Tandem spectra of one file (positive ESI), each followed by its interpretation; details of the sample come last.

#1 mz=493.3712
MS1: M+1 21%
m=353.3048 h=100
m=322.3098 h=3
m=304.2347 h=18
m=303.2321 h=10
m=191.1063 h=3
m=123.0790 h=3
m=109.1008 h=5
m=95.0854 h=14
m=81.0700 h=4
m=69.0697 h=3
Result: Tentative composition C29H50NO5+. The selected precursor is its M+1 isotope peak. RT = 227 s Energy setting: 30.

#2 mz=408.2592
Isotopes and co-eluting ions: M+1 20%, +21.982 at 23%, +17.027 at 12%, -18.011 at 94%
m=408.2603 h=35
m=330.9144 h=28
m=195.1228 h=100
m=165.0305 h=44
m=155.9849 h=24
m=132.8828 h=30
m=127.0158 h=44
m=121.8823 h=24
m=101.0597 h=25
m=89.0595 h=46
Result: By mass alone: 101.0597 C5H9O2+, 89.0595 C4H9O2+. Possible markers: 89.0595 (polyethylene glycol unit). RT = 230 s Energy setting: 30.

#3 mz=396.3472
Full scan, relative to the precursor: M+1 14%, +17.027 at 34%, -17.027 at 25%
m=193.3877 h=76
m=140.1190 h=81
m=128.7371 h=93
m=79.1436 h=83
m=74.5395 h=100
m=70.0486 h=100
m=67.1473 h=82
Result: Tentative composition C24H46NO3+. A better scan would help confirm this. Much of the strong signal is not assigned to this ion. RT = 229 s Energy setting: 30.

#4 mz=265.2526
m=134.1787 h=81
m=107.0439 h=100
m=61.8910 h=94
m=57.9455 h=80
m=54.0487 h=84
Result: The ion is C18H33O+. A better scan would help confirm this. Much of the strong signal is not assigned to this ion. The spectrum may be mixed. RT = 230 s Energy setting: 30.

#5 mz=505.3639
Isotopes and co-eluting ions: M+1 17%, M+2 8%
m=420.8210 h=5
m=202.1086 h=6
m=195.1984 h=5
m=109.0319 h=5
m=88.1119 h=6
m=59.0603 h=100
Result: Tentative composition C29H49N2O5+. This ion alone may not settle the call. RT = 228 s Energy setting: 30.
Assigned peaks: 59.0603 C2H7N2+ | 88.1119 C5H14N+

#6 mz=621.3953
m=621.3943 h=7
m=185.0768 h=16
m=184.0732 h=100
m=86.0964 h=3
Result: The ion is C31H59NO9P+. Likely class: Glycerophospholipids. The selected precursor is its M+1 isotope peak. RT = 224 s Energy setting: 30.

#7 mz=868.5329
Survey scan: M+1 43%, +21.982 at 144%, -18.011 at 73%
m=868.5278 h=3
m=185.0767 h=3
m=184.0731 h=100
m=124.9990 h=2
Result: Tentative composition C46H79NO12P+. RT = 224 s Energy setting: 30.
Assigned peaks: 184.0731 C5H15NO4P+ | 868.5278 precursor

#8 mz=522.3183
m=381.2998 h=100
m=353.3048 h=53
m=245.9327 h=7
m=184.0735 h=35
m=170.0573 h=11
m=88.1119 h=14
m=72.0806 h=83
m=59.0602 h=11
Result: Tentative composition C25H49NO8P+. The spectrum may be mixed. RT = 230 s Energy setting: 30.
Assigned peaks: 72.0806 C4H10N+ | 88.1119 C5H14N+ | 170.0573 C4H13NO4P+ | 184.0735 C5H15NO4P+ | 353.3048 C22H41O3+ | 381.2998 C23H41O4+

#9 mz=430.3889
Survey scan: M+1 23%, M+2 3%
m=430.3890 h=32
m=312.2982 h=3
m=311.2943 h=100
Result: Tentative composition C25H52NO4+. RT = 227 s Energy setting: 30.
Assigned peaks: 311.2943 C20H39O2+ | 430.3890 precursor
Possible structures for C25H52NO4 [M]+ (probability): bis(2-hydroxyethyl)-methyl-(2-octadecanoyloxyethyl)azanium, CCCCCCCCCCCCCCCCCC(=O)OCC[N+](C)(CCO)CCO, p=21% | something else, p=79%

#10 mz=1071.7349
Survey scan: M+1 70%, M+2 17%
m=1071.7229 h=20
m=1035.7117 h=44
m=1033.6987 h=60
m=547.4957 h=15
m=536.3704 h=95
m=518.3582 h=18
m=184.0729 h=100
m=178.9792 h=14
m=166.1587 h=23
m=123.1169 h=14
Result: Tentatively the lipid LPC 19:1 (C27H54NO7P, [2M+H]+). This ion alone may not settle the call. RT = 230 s Energy setting: 30.
Assigned peaks: 123.1169 C9H15+ | 166.1587 C11H20N+ | 184.0729 C5H15NO4P+ | 518.3582 C27H53NO6P+ | 1035.7117 C54H105N2O12P2+ (loss of 2 H2O) | 1071.7229 precursor

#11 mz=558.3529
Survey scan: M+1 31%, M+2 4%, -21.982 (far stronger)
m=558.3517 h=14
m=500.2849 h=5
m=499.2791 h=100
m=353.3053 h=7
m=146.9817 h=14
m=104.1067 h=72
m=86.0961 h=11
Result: Tentatively the lipid LPC 19:1 (C27H54NO7P, [M+Na]+). RT = 228 s Energy setting: 30.
Assigned peaks: 86.0961 C5H12N+ | 104.1067 C5H14NO+ | 146.9817 C2H5NaO4P+ | 353.3053 C22H41O3+ | 499.2791 C24H45NaO7P+ (loss of C3H9N) | 558.3517 precursor

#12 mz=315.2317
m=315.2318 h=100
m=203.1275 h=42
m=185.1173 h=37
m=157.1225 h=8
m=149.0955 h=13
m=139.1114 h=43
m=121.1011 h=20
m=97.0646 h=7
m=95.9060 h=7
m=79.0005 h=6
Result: Tentative composition C21H31O2+. The spectrum may be mixed. RT = 226 s Energy setting: 30.

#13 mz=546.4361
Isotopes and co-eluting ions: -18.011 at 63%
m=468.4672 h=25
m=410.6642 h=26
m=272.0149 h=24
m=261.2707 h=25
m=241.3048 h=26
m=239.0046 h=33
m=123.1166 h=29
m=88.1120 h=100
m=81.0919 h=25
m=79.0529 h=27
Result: By mass alone: 123.1166 C9H15+, 88.1120 C5H14N+. RT = 227 s Energy setting: 30.

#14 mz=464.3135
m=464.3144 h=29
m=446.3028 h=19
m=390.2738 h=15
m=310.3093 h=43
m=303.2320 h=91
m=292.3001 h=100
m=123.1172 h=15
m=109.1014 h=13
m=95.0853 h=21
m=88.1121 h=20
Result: Likely the lipid LPE O-18:2 (C23H46NO6P, [M+H]+). The spectrum may be mixed. RT = 225 s Energy setting: 30.
Assigned peaks: 88.1121 C5H14N+ | 95.0853 C7H11+ | 109.1014 C8H13+ | 123.1172 C9H15+ | 292.3001 C20H38N+ | 303.2320 C20H31O2+ | 310.3093 C20H40NO+ | 446.3028 C23H45NO5P+ (loss of H2O) | 464.3144 precursor

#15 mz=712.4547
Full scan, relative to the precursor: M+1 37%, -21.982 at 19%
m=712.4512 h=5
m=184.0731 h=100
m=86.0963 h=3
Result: Tentative composition C38H67NO9P+. RT = 230 s Energy setting: 30.
Assigned peaks: 184.0731 C5H15NO4P+ | 712.4512 precursor

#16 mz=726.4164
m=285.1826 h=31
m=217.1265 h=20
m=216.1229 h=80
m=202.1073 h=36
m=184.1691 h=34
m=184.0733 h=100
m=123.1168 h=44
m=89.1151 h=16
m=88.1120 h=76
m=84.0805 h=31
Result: By mass alone: 123.1168 C9H15+, 88.1120 C5H14N+, 84.0805 C5H10N+. Possible markers: 84.0805 (lysine or pipecolate immonium). The spectrum may be mixed. RT = 225 s Energy setting: 30.

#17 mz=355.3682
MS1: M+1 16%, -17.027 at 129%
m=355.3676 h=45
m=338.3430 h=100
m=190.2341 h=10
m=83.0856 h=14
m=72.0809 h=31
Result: Likely formula C22H46N2O ([M+H]+, ion C22H47N2O+). RT = 231 s Energy setting: 30.

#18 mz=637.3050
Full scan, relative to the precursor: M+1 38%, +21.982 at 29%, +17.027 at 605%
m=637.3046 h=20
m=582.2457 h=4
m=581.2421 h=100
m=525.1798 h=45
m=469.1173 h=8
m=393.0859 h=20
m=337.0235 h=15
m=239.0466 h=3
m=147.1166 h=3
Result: Tentative composition C33H51O8P2+. RT = 226 s Energy setting: 30.
Assigned peaks: 337.0235 C11H15O8P2+ | 393.0859 C15H23O8P2+ | 469.1173 C21H27O8P2+ | 525.1798 C25H35O8P2+ | 581.2421 C29H43O8P2+ (loss of C4H8) | 637.3046 precursor
Possible structures for C33H50O8P2 [M+H]+ (probability): CC(C)(C)c1ccc(OP2(=O)OCC3(CO2)COP(=O)(Oc2ccc(C(C)(C)C)cc2C(C)(C)C)OC3)c(C(C)(C)C)c1, p=47% | something else, p=53%

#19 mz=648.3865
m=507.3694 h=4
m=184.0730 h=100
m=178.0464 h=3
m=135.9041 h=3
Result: Tentative composition C32H59NO10P+. Likely class: Glycerophospholipids. A better scan would help confirm this. The spectrum may be mixed. RT = 224 s Energy setting: 30.
Assigned peaks: 184.0730 C5H15NO4P+

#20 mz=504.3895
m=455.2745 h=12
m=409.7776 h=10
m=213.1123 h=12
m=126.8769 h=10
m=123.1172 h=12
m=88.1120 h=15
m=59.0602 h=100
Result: By mass alone: 88.1120 C5H14N+, 59.0602 C2H7N2+. The spectrum may be mixed. RT = 228 s Energy setting: 30.

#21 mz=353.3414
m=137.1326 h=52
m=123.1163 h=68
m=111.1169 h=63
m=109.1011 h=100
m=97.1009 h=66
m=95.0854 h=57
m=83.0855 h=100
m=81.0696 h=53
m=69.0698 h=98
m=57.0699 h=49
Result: Likely formula C23H44O2 ([M+H]+, ion C23H45O2+). The spectrum may be mixed. RT = 227 s Energy setting: 30.
Assigned peaks: 57.0699 C4H9+ | 69.0698 C5H9+ | 81.0696 C6H9+ | 83.0855 C6H11+ | 95.0854 C7H11+ | 97.1009 C7H13+ | 109.1011 C8H13+ | 111.1169 C8H15+ | 123.1163 C9H15+ | 137.1326 C10H17+

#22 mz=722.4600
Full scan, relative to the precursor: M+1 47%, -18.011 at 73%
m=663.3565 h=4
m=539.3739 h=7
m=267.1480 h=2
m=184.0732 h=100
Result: Tentatively the lipid PC 28:2;O3 (C36H68NO11P, [M+H]+). RT = 229 s Energy setting: 30.
Assigned peaks: 184.0732 C5H15NO4P+

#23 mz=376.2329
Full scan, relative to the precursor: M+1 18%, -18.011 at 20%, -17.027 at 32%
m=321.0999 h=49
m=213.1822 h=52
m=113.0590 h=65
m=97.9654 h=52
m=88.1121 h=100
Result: Tentative composition C18H34NO7+. A better scan would help confirm this. RT = 230 s Energy setting: 30.
Assigned peaks: 88.1121 C5H14N+ | 113.0590 C6H9O2+

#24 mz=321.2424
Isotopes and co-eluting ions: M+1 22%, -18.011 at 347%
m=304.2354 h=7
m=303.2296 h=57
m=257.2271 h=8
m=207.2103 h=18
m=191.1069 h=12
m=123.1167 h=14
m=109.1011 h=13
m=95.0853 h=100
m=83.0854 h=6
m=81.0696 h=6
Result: Likely formula C20H32O3 ([M+H]+, ion C20H33O3+). RT = 228 s Energy setting: 30.
Assigned peaks: 81.0696 C6H9+ | 83.0854 C6H11+ | 95.0853 C7H11+ | 109.1011 C8H13+ | 123.1167 C9H15+ | 191.1069 C12H15O2+ | 207.2103 C15H27+

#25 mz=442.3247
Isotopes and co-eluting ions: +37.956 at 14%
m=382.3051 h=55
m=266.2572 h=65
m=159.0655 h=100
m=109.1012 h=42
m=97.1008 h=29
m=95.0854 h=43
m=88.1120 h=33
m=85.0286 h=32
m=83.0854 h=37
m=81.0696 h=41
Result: Tentative composition C25H45O6+. RT = 224 s Energy setting: 30.

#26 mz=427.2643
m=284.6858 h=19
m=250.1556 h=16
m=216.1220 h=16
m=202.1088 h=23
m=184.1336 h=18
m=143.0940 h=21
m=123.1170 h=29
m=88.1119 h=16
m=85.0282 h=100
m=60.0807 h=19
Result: By mass alone: 123.1170 C9H15+, 88.1119 C5H14N+, 85.0282 C4H5O2+, 60.0807 C3H10N+. Possible markers: 85.0282 (the acylcarnitine marker). Tentative formulas, best first: C18H39N2O9+ (49% of fragment height). The spectrum may be mixed. RT = 231 s Energy setting: 30.

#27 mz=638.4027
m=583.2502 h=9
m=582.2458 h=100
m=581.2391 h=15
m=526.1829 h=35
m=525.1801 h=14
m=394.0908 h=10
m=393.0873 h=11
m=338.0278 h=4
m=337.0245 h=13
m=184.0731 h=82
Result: Tentative composition C31H61NO10P+. Much of the strong signal is not assigned to this ion. The spectrum may be mixed. RT = 229 s Energy setting: 30.

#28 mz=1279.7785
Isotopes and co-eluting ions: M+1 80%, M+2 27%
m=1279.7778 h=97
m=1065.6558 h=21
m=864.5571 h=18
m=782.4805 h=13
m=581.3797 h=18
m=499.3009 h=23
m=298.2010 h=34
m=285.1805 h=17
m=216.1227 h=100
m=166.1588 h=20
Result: By mass alone: 166.1588 C11H20N+. RT = 229 s Energy setting: 30.

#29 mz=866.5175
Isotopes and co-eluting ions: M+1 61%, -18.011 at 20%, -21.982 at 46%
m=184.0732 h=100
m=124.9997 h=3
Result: Tentative composition C46H77NO12P+. RT = 225 s Energy setting: 30.
Assigned peaks: 184.0732 C5H15NO4P+
Possible structures for C46H76NO12P [M+H]+ (probability): CCC=CCC(O)C=CC=CC=CC=CC(O)C(O)CCCC(=O)OCC(COP(=O)([O-])OCC[N+](C)(C)C)OC(=O)CCCCCCCCc1oc(CCC)c(C)c1C, p=22% | CCC=CCC(O)C=CC=CC=CC=CC(O)C(O)CCCC(=O)OC(COC(=O)CCCCCCCCc1oc(CCC)c(C)c1C)COP(=O)([O-])OCC[N+](C)(C)C, p=20% | something else, p=58%

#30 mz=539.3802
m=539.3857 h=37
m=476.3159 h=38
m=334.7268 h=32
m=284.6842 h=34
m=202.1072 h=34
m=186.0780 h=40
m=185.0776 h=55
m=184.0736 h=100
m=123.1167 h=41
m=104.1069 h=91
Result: Tentative composition C26H56N2O7P+. This ion alone may not settle the call. The spectrum may be mixed. RT = 230 s Energy setting: 30.
Assigned peaks: 104.1069 C5H14NO+ | 123.1167 C9H15+ | 184.0736 C5H15NO4P+ | 186.0780 C11H10N2O+• | 202.1072 C9H16NO4+ | 539.3857 precursor

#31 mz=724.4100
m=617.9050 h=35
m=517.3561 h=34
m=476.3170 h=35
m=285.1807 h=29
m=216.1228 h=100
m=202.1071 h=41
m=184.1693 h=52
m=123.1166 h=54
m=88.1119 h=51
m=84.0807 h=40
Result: By mass alone: 123.1166 C9H15+, 88.1119 C5H14N+, 84.0807 C5H10N+. Possible markers: 84.0807 (lysine or pipecolate immonium). The spectrum may be mixed. RT = 228 s Energy setting: 30.

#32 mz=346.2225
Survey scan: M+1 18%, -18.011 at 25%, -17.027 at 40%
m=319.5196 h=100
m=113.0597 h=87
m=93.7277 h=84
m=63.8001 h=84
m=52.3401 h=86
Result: The ion is C17H32NO6+. A better scan would help confirm this. Much of the strong signal is not assigned to this ion. RT = 228 s Energy setting: 30.

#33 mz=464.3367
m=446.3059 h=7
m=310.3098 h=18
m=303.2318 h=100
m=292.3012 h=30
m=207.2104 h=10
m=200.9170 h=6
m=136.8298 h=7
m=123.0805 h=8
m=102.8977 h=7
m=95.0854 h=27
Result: Tentative composition C27H46NO5+. The spectrum may be mixed. RT = 227 s Energy setting: 30.
Assigned peaks: 95.0854 C7H11+ | 123.0805 C8H11O+ | 207.2104 C15H27+ | 303.2318 C20H31O2+ | 310.3098 C20H40NO+
Possible structures for C27H42O5 [M+NH4]+ (probability): CC(C)CCCC(C)C1CCC2C(=CC(=O)OC3(C)CCC(O)CC3=O)C(=O)CCC21C, p=14% | CC(C)=CCCC(C)C1CCC(C)c2c1cc(C)c(OC1OC(C)C(O)C(O)C1C)c2O, p=4% | something else, p=82%

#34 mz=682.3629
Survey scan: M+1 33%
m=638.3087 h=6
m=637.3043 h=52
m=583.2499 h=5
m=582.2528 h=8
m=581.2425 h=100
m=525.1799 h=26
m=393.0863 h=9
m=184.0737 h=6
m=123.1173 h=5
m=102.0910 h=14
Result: Precursor loses C2H7N to 637.3043. By mass alone: 102.0910 C5H12NO+. RT = 226 s Energy setting: 30.

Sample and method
Sample origin: Caenorhabditis elegans
Mass spectrometer: Thermo Orbitrap ID-X Tribrid
Study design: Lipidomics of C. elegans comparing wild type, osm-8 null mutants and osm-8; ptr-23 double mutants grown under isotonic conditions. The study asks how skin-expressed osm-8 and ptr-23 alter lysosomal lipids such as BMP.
This injection: genotype: wild type; material: whole worms (day 1 adults); medium: NGM plates with OP50, 51 mM NaCl; method: positive mode lipidomics, C18; time: day 1 adult
Title: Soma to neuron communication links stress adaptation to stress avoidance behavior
